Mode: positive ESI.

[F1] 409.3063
strong (>30%): 130.0501 [C5H8NO3+] 147.0767 [C5H11N2O3+]
medium (5-30%): 129.0661 [C5H9N2O2+] 84.0445 [C4H6NO+] 80.9483 90.9765 149.0961 [C10H13O+] 83.0606 [C4H7N2+] 101.0708 [C4H9N2O+] 95.0856 [C7H11+] 128.9999
Annotation: Tentatively the lipid FA 18:2 amide of glutamine (C23H40N2O4, [M+H]+). Observed at 6.5 min.

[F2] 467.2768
strong (>30%): 313.2730 [C19H37O3+] 155.0104 [C3H8O5P+]
medium (5-30%): 98.9844 [H4O4P+] 95.0856 [C7H11+] 71.0859 [C5H11+] 81.0700 [C6H9+] 85.1015 [C6H13+] 83.0858 [C6H11+] 262.9221 109.1015 [C8H13+] 57.0704 [C4H9+] 183.0414 [C5H12O5P+] 327.2920 69.0701 [C5H9+] 62.0606 314.2780 97.1013 [C7H13+] 255.7866
weak (<5%): 169.0573 300.3183 64.9777
Annotation: Tentative composition C22H44O8P+. Observed at 6.5 min.

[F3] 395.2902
strong (>30%): 133.0608 [C4H9N2O3+] 88.0395 [C3H6NO2+] 87.0555 [C3H7N2O+]
medium (5-30%): 95.0855 [C7H11+] 69.0704 [C5H9+] 81.0701 [C6H9+] 129.9879 221.7737 149.1332 [C11H17+] 121.1011 [C9H13+]
Annotation: Tentatively the lipid FA 18:2 amide of asparagine (C22H38N2O4, [M+H]+). Observed at 6.5 min.

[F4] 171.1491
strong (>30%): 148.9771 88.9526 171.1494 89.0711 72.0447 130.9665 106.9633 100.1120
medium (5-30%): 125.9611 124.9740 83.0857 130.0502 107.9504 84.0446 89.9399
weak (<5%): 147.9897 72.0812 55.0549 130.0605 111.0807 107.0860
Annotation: C9H19N2O+; most likely C9H18N2O as [M+H]+. No structure assigned. Much of the strong signal is not assigned to this ion. Observed at 6.5 min.

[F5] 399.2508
strong (>30%): 199.0732 [C6H16O5P+] 57.0704 [C4H9+ (*CCCC)] 101.0962 [C6H13O+ (*CCOCCCC)] 299.1619 [C12H28O6P+ (*OP(=O)(OCCOCCCC)OCCOCCCC)] 83.0857 [C6H11+] 55.0548 [C4H7+]
medium (5-30%): 399.2513 [C18H40O7P+ precursor] 98.9842 [H4O4P+] 143.0106 [C2H8O5P+] 341.1796 59.0496 [C3H7O+]
weak (<5%): 359.1890 124.9995 262.9243 147.0656 300.1634 200.0763 129.0554 243.0975 64.9780 268.8228 58.0738
Annotation: [M+H]+ of C18H39O7P, probably Tri(butoxyethyl)phosphate, CCCCOCCOP(=O)(OCCOCCCC)OCCOCCCC. Observed at 6.5 min.
Possible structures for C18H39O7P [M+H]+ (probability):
Tri(butoxyethyl)phosphate, CCCCOCCOP(=O)(OCCOCCCC)OCCOCCCC 0.86
other 0.14

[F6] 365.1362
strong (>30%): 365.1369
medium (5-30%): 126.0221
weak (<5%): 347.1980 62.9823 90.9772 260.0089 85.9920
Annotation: Tentative composition C20H22NaO5+. This ion alone may not settle the call. Observed at 6.6 min.

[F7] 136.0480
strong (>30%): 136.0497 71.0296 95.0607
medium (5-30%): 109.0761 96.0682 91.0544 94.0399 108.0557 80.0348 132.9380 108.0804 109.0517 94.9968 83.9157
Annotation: Tentative composition C4H7N3NaO+. This ion alone may not settle the call. Observed at 6.6 min.

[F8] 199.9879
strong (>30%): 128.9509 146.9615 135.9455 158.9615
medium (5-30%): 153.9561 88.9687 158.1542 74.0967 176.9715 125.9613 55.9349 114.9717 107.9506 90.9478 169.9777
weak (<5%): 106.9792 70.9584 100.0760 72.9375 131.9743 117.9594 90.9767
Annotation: Likely inorganic or metal-containing ion. Observed at 6.6 min.

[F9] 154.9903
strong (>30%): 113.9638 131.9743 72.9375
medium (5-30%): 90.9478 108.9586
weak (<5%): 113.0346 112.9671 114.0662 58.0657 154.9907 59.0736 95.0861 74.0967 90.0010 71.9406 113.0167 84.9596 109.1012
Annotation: Likely inorganic or metal-containing ion. Observed at 6.6 min.

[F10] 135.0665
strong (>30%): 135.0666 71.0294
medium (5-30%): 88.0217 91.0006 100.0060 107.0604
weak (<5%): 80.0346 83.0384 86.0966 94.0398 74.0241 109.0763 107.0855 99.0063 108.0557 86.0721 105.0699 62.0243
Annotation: Tentative composition C6H7N4+. Observed at 6.6 min.

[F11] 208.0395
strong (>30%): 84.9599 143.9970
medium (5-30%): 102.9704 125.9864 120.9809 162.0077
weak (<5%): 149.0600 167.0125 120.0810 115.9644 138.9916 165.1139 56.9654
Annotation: Probably not a sample metabolite as such: calcium adduct ion, CaC7H10N3O2+. Observed at 6.7 min.

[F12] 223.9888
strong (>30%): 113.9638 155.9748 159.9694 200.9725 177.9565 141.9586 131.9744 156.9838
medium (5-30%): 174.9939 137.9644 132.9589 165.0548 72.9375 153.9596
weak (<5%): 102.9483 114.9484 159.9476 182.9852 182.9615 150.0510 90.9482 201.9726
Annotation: Likely inorganic or metal-containing ion. Observed at 6.7 min.

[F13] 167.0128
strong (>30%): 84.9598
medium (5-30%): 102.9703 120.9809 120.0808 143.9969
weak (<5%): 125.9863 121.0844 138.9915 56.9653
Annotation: Probably not a sample metabolite as such: calcium adduct ion, CaC5H7N2O2+. Observed at 6.7 min.

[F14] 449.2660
strong (>30%): 169.0262 [C4H10O5P+] 112.9999 [CH6O4P+]
medium (5-30%): 337.2738 [C21H37O3+] 81.0701 [C6H9+] 95.0856 [C7H11+] 369.0187
weak (<5%): 93.0697 [C7H9+] 109.1012 [C8H13+] 83.0856 [C6H11+] 67.0545 [C5H7+] 127.9953 349.7683 263.2361 183.0274 92.9824
Annotation: Tentatively CCCCCC=CCC=CCCCCCCCC(=O)OCC(O)COP(=O)(O)OC or a related isomer (C22H41O7P, [M+H]+). Observed at 6.7 min.
Possible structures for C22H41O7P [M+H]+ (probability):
CCCCCC=CCC=CCCCCCCCC(=O)OCC(O)COP(=O)(O)OC 0.52
CCCCCC=CCC=CCCCCCCCC(=O)OC(CO)COP(=O)(O)OC (in silico) 0.04
other 0.44

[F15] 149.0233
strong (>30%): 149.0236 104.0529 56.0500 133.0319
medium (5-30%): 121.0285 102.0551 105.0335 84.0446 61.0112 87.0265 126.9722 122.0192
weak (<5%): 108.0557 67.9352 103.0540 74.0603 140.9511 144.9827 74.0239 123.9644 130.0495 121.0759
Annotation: Tentative composition C8H5O3+. Observed at 6.7 min.
